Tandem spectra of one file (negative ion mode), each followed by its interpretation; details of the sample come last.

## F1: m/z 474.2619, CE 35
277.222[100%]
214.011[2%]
Ion formula C23H41NO7P-; adduct and structure open. This scan alone may not settle the call. RT = 73.8 min

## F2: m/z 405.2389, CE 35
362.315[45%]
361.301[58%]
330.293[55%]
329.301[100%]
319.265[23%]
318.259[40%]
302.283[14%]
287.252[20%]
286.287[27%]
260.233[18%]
Ion formula C22H33N2O5-; adduct and structure open. This scan alone may not settle the call. Some main peaks are unassigned, so the spectrum may be mixed. RT = 74.1 min

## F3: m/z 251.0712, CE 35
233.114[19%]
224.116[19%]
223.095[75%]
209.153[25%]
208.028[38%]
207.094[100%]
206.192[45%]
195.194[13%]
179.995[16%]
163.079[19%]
Ion formula C16H11O3-; adduct and structure open. This scan alone may not settle the call. RT = 74.6 min

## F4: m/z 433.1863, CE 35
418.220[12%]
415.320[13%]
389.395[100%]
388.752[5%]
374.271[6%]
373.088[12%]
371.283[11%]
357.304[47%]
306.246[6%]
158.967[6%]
Ion formula probably C23H29O8-. Some main peaks are unassigned, so the spectrum may be mixed. RT = 74.9 min

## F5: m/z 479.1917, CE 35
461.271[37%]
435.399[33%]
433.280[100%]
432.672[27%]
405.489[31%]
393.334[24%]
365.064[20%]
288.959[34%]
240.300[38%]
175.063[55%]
Ion formula probably C24H31O10-. Another ion of the same compound would help confirm this. Some main peaks are unassigned, so the spectrum may be mixed. RT = 75.1 min

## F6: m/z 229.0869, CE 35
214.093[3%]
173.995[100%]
Ion formula probably C14H13O3-. This scan alone may not settle the call. Some main peaks are unassigned, so the spectrum may be mixed. RT = 75.4 min

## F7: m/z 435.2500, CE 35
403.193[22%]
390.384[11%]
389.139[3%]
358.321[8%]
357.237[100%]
Ion formula probably C23H35N2O6-. This scan alone may not settle the call. RT = 75.5 min

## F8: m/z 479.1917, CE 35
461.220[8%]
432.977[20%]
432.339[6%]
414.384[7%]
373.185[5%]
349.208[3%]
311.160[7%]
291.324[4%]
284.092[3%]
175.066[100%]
Ion formula probably C24H31O10-. Some main peaks are unassigned, so the spectrum may be mixed. RT = 75.8 min

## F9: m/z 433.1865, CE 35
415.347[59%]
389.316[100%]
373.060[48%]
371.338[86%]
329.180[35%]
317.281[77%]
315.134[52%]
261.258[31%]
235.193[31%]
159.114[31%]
Ion formula probably C23H29O8-. This scan alone may not settle the call. Some main peaks are unassigned, so the spectrum may be mixed. RT = 75.9 min

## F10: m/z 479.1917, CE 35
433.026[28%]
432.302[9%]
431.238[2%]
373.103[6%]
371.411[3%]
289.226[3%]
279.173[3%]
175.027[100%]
Ion formula probably C24H31O10-. Some main peaks are unassigned, so the spectrum may be mixed. RT = 76.3 min

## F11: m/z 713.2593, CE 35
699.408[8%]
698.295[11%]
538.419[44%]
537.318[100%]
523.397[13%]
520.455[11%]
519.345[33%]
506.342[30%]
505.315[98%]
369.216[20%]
Ion formula C40H41O12-; adduct and structure open. This scan alone may not settle the call. Some main peaks are unassigned, so the spectrum may be mixed. RT = 76.3 min

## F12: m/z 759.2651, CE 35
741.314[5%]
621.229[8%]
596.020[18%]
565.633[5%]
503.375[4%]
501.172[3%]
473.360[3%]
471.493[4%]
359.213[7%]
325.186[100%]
Ion formula probably C41H43O14-. Another ion of the same compound would help confirm this. RT = 76.3 min.
Peak formulas, by exact mass: 325.186 C14H29O8-

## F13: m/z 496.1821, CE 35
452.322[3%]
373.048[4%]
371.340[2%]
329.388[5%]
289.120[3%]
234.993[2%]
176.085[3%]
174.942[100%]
Candidate ion formulas, none certain: C19H36N3O6P2S- (58% of fragment height). RT = 76.4 min

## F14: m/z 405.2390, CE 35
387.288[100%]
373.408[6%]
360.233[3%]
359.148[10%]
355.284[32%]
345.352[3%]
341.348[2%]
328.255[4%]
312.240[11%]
Ion formula C22H33N2O5-; adduct and structure open. This scan alone may not settle the call. Some main peaks are unassigned, so the spectrum may be mixed. RT = 76.8 min

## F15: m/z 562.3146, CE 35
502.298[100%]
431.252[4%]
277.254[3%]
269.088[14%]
Ion formula probably C27H49NO9P-. This scan alone may not settle the call. RT = 76.8 min

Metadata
Listed for the study as a whole: Petroselinum crispum, blank sample
Instrument: LTQ-FT (Thermo Fisher Scientific)
This injection: organism: Petroselinum crispum; treatment: cultivation shelf grown, 34S labeled; cultivar: Paramount; tissue: root
Title: LC-MS analysis of parsley
